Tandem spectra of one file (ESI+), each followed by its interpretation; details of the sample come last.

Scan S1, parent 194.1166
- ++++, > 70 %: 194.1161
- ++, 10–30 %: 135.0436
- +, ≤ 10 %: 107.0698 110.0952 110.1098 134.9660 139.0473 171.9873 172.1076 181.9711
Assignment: Losses from the precursor: C3H9N to 135.0436. Best ion formula, uncertain: C11H16NO2+. A better scan would help confirm this. Elutes at 8.2 min.

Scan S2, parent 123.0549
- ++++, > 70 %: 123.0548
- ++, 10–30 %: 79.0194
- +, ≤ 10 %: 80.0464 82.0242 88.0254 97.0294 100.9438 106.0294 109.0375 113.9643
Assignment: Losses from the precursor: NH3 to 106.0294. Best ion formula, uncertain: C6H7N2O+. A better scan would help confirm this. Elutes at 8.2 min.

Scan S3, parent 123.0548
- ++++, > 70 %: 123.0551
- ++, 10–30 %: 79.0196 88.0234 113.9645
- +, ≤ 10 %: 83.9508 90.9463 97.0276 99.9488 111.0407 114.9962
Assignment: Best ion formula, uncertain: C6H7N2O+. A better scan would help confirm this. Elutes at 8.3 min.

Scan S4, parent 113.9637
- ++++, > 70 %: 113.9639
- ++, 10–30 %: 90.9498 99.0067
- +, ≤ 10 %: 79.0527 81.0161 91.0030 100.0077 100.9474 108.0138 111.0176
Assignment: Likely iron adduct ion: FeC2H4NO+. A better scan would help confirm this. Elutes at 8.3 min.

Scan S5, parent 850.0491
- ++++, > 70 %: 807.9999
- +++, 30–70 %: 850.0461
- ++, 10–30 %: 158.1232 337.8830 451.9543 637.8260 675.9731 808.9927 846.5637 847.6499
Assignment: Losses from the precursor: C3H6 to 807.9999. Elutes at 8.3 min.

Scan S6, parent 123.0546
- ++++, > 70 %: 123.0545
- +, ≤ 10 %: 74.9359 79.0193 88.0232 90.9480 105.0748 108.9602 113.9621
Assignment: Likely formula C6H6N2O ([M+H]+, ion C6H7N2O+). Elutes at 8.3 min.

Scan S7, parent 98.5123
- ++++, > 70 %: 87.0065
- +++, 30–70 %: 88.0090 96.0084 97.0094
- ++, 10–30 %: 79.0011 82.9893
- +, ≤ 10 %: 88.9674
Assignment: Unassigned. Elutes at 8.4 min.

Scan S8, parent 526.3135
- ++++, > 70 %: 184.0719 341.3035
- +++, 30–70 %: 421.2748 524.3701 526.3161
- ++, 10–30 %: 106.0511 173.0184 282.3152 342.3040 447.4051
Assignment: Tentatively the lipid LPS 18:0 (C24H48NO9P, [M+H]+). Elutes at 8.4 min.

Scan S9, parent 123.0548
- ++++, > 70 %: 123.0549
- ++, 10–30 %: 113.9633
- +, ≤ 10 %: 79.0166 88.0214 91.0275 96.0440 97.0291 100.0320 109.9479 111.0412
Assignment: Losses from the precursor: HCN to 96.0440, CH4O to 91.0275. Best ion formula, uncertain: C6H7N2O+. A better scan would help confirm this. Elutes at 8.4 min.

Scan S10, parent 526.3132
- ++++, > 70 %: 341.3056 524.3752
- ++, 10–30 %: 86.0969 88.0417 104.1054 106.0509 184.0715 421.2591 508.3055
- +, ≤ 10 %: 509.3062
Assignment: Losses from the precursor: H2O to 508.3055. Tentatively the lipid LPS 18:0 (C24H48NO9P, [M+H]+). Elutes at 8.4 min.

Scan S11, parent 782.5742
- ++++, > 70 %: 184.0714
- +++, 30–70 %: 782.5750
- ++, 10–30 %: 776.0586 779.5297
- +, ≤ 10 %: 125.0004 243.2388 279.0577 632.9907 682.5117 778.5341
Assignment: Fragment formulas: 682.5117 C39H73NO6P+, 184.0714 C5H15NO4P+. Likely the lipid PC 36:4 (C44H80NO8P, [M+H]+). Elutes at 8.5 min.

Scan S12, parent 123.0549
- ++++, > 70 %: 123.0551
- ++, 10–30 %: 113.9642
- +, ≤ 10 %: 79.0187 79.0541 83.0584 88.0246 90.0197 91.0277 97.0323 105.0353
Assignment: Losses from the precursor: CH4O to 91.0277. Best ion formula, uncertain: C6H7N2O+. A better scan would help confirm this. Elutes at 8.5 min.

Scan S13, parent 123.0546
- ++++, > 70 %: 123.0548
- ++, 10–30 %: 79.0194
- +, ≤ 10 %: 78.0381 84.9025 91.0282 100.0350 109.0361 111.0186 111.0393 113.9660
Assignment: Losses from the precursor: CH4O to 91.0282. Best ion formula, uncertain: C6H7N2O+. A better scan would help confirm this. Elutes at 8.5 min.

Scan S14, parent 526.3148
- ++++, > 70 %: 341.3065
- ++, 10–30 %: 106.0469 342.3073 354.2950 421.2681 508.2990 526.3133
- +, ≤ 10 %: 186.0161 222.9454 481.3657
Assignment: Likely the lipid LPS 18:0 (C24H48NO9P, [M+H]+). Elutes at 8.5 min.

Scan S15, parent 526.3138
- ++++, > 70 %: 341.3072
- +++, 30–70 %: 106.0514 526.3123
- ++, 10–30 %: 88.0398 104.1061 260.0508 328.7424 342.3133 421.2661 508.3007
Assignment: Losses from the precursor: H2O to 508.3007. Assigned ions: 508.3007 C24H47NO8P+, 341.3072 C21H41O3+, 106.0514 C3H8NO3+, 88.0398 C3H6NO2+. Likely the lipid LPS 18:0 (C24H48NO9P, [M+H]+). Elutes at 8.5 min.

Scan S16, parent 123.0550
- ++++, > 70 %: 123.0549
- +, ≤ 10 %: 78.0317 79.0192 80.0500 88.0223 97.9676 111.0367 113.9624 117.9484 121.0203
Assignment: Losses from the precursor: HNCO to 80.0500. Best ion formula, uncertain: C6H7N2O+. A better scan would help confirm this. Elutes at 8.6 min.

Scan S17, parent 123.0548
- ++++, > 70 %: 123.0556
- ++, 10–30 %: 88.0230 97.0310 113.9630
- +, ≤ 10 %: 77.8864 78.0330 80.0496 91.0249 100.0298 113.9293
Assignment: Losses from the precursor: HNCO to 80.0496, CH3NO to 78.0330. Main product ions: 80.0496 C5H6N+, 78.0330 C5H4N+. Best ion formula, uncertain: C6H7N2O+. Elutes at 8.6 min.

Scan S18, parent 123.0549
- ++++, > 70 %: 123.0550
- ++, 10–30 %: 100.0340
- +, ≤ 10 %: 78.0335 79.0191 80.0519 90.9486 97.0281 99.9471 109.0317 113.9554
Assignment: Losses from the precursor: CH3NO to 78.0335. Best ion formula, uncertain: C6H7N2O+. Elutes at 8.6 min.

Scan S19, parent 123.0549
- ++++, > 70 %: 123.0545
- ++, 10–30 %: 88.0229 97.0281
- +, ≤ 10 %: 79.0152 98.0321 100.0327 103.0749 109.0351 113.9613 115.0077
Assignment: Best ion formula, uncertain: C6H7N2O+. A better scan would help confirm this. Elutes at 8.6 min.

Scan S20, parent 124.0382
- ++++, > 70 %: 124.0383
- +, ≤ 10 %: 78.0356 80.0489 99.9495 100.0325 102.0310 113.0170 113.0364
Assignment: Losses from the precursor: CO2 to 80.0489. The ion is C6H6NO2+. A better scan would help confirm this. Elutes at 8.6 min.

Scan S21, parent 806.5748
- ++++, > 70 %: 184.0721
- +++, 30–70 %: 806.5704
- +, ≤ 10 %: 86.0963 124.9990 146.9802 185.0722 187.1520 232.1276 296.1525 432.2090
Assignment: Likely formula C46H80NO8P ([M+H]+, ion C46H81NO8P+). A better scan would help confirm this. Elutes at 8.6 min.

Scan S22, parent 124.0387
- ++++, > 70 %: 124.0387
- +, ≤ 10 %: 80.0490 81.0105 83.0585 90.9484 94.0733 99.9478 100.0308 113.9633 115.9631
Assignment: Losses from the precursor: CO2 to 80.0490. Best ion formula, uncertain: C6H6NO2+. A better scan would help confirm this. Elutes at 8.6 min.

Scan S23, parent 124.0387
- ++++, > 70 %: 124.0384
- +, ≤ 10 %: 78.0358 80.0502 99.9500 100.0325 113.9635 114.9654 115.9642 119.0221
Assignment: Best ion formula, uncertain: C6H6NO2+. A better scan would help confirm this. Elutes at 8.7 min.

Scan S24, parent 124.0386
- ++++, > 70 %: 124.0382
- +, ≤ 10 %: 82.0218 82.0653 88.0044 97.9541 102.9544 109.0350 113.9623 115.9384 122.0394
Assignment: Best ion formula, uncertain: C6H6NO2+. A better scan would help confirm this. Elutes at 8.7 min.

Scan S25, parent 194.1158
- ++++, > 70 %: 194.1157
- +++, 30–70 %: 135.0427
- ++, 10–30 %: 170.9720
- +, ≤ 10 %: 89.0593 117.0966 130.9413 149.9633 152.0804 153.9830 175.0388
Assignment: Losses from the precursor: C3H9N to 135.0427. The ion is C11H16NO2+. A better scan would help confirm this. Elutes at 8.7 min.

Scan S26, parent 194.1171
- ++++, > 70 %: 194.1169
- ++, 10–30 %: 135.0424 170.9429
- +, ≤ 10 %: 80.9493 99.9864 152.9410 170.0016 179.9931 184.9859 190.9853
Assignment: Losses from the precursor: C3H9N to 135.0424. Best ion formula, uncertain: C11H16NO2+. A better scan would help confirm this. Elutes at 8.8 min.

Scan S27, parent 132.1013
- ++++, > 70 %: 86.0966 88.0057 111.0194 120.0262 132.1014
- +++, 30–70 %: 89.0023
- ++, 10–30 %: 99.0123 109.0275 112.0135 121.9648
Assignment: Losses from the precursor: CH2O2 to 86.0966. The ion is C6H14NO2+. A better scan would help confirm this. Some main peaks are unassigned, so the spectrum may be mixed. Elutes at 8.8 min.

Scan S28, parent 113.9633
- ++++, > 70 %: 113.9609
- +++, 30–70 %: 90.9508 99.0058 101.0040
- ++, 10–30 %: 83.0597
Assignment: Likely inorganic or metal-containing ion. A better scan would help confirm this. Elutes at 8.8 min.

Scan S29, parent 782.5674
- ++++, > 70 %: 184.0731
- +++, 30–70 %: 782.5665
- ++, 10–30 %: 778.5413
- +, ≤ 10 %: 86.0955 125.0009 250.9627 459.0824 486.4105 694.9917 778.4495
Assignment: Fragment formulas: 184.0731 C5H15NO4P+, 125.0009 C2H6O4P+, 86.0955 C5H12N+. Best ion formula, uncertain: C44H81NO8P+. Elutes at 8.8 min.

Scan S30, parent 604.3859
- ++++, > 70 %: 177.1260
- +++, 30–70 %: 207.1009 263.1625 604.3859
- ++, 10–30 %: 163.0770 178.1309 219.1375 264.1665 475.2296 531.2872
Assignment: Main product ions: 263.1625 C16H23O3+, 177.1260 C12H17O+. Likely Cc1cc(CCC(=O)OCCOCCOCCOC(=O)CCc2cc(C)c(O)c(C(C)(C)C)c2)cc(C(C)(C)C)c1O (C34H50O8, [M+NH4]+). Elutes at 8.9 min.
Candidates for C34H50O8 [M+NH4]+, with the chance of each: 76% Cc1cc(CCC(=O)OCCOCCOCCOC(=O)CCc2cc(C)c(O)c(C(C)(C)C)c2)cc(C(C)(C)C)c1O; 5% Cc1cc(O)c(C(C)(C)C)cc1CCC(=O)OCCOCCOCCOC(=O)CCc1cc(C(C)(C)C)c(O)cc1C; 19% none of these

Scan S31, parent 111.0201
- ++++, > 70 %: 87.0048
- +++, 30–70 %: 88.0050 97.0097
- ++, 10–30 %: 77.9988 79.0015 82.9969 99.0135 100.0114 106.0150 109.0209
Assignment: Unassigned. Elutes at 8.9 min.

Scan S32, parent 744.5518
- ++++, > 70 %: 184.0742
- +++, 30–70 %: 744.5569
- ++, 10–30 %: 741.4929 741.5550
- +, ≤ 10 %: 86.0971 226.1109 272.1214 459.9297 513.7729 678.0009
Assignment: Best ion formula, uncertain: C41H79NO8P+. Elutes at 9.0 min.

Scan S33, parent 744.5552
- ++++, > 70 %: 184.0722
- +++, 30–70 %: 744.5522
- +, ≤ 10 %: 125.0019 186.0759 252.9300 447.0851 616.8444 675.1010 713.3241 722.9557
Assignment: Best ion formula, uncertain: C41H79NO8P+. Elutes at 9.1 min.

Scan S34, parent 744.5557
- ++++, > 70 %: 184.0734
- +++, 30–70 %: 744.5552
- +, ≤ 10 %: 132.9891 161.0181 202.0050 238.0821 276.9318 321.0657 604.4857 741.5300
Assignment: Best ion formula, uncertain: C41H79NO8P+. Elutes at 9.1 min.

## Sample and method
Instrument: maXis
Study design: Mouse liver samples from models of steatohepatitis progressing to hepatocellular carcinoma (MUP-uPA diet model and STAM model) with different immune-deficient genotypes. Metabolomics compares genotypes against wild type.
Sample metadata: run type: blank
Dataset: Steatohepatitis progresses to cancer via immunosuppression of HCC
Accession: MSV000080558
